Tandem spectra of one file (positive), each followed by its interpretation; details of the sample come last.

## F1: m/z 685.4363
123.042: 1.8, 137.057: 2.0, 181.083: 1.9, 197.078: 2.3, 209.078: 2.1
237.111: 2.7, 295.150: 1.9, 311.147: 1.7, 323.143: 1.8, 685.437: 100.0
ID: The ion is C42H63NaO4P+. This ion alone may not settle the call. Retention 654 s.

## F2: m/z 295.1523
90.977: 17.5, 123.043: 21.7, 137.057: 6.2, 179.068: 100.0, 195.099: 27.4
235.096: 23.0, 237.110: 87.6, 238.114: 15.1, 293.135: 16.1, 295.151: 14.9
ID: Ion formula probably C14H24NaO5+. Confidence 0.80. Retention 680 s.
Possible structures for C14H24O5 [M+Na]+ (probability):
  1,2-bis[(4S)-2,2-dimethyl-1,3-dioxolan-4-yl]but-3-en-2-ol, C=CC(O)(CC1COC(C)(C)O1)C1COC(C)(C)O1, p=16%
  not listed, p=84%
Peaks:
  m/z 137.057 C6H10NaO2+
  m/z 179.068 C8H12NaO3+
  m/z 195.099 C9H16NaO3+
  m/z 235.096 C11H16NaO4+
  m/z 295.151 C14H24NaO5+ precursor

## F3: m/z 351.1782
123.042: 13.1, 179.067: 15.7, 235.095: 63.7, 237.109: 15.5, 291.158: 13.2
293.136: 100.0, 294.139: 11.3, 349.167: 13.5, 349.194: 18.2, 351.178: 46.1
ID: Ion C17H28NaO6+, likely [M+Na]+ of C17H28O6; structure open. Confidence 0.83. Retention 651 s.
Peaks:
  m/z 179.067 C8H12NaO3+
  m/z 235.095 C11H16NaO4+
  m/z 291.158 C15H24NaO4+
  m/z 293.136 C14H22NaO5+
  m/z 351.178 C17H28NaO6+ precursor

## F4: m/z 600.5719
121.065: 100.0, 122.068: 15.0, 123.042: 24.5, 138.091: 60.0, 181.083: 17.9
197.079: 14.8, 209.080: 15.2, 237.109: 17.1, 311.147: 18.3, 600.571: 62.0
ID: Ion C40H74NO2+, likely [M+H]+ of C40H73NO2; structure open. Confidence 0.75. Retention 666 s.
Possible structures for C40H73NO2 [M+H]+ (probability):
  N-[2-(4-hydroxyphenyl)ethyl]dotriacontanamide, CCCCCCCCCCCCCCCCCCCCCCCCCCCCCCCC(=O)NCCc1ccc(O)cc1, p=38%
  not listed, p=62%
Peaks:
  m/z 121.065 C8H9O+
  m/z 138.091 C8H12NO+
  m/z 600.571 C40H74NO2+ precursor

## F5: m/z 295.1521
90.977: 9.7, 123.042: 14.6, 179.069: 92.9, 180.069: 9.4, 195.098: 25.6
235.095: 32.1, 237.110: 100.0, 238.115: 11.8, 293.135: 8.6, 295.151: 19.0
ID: Ion formula probably C14H24NaO5+. Confidence 0.80. Retention 650 s.
Possible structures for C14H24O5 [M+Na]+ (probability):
  1,2-bis[(4S)-2,2-dimethyl-1,3-dioxolan-4-yl]but-3-en-2-ol, C=CC(O)(CC1COC(C)(C)O1)C1COC(C)(C)O1, p=16%
  not listed, p=84%
Peaks:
  m/z 179.069 C8H12NaO3+
  m/z 195.098 C9H16NaO3+
  m/z 235.095 C11H16NaO4+
  m/z 295.151 C14H24NaO5+ precursor

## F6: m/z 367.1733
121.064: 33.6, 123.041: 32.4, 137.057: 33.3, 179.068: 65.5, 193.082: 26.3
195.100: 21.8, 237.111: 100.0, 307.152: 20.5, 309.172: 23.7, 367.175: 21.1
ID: Ion C17H28NaO7+, likely [M+Na]+ of C17H28O7; structure open. This scan alone may not settle the call. Confidence 0.77. Retention 652 s.
Peaks:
  m/z 121.064 C6H10NaO+
  m/z 137.057 C6H10NaO2+
  m/z 179.068 C8H12NaO3+
  m/z 195.100 C9H16NaO3+
  m/z 307.152 C15H24NaO5+
  m/z 309.172 C17H25O5+
  m/z 367.175 C17H28NaO7+ precursor

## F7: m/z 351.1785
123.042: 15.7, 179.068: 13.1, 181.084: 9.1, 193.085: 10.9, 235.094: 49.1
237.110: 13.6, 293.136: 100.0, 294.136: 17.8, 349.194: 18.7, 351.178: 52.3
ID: Ion C17H28NaO6+, likely [M+Na]+ of C17H28O6; structure open. Confidence 0.83. Retention 680 s.
Peaks:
  m/z 179.068 C8H12NaO3+
  m/z 181.084 C8H14NaO3+
  m/z 235.094 C11H16NaO4+
  m/z 293.136 C14H22NaO5+
  m/z 351.178 C17H28NaO6+ precursor

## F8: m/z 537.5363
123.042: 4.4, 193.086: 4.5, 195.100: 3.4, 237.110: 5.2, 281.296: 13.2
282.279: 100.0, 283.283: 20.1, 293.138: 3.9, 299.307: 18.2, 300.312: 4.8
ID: Ion C34H69N2O2+, likely [M+H]+ of C34H68N2O2; structure open. This scan alone may not settle the call. Confidence 0.74. Retention 678 s.
Possible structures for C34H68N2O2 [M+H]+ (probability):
  N-[2-(hexadecanoylamino)ethyl]hexadecanamide, CCCCCCCCCCCCCCCC(=O)NCCNC(=O)CCCCCCCCCCCCCCC, p=16%
  2-hexyl-N-[2-(2-hexyldecanoylamino)ethyl]decanamide, CCCCCCCCC(CCCCCC)C(=O)NCCNC(=O)C(CCCCCC)CCCCCCCC, p=3%
  not listed, p=81%
Peaks:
  m/z 281.296 C18H37N2+
  m/z 282.279 C18H36NO+
  m/z 299.307 C18H39N2O+

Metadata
Source: Ceratotherium simum simum
MS platform: maXis
Study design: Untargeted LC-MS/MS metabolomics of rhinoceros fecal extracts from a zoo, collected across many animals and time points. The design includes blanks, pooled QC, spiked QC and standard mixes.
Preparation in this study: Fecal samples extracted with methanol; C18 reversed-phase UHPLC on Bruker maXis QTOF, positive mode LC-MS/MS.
Extract: methanol
Material: feces
Method: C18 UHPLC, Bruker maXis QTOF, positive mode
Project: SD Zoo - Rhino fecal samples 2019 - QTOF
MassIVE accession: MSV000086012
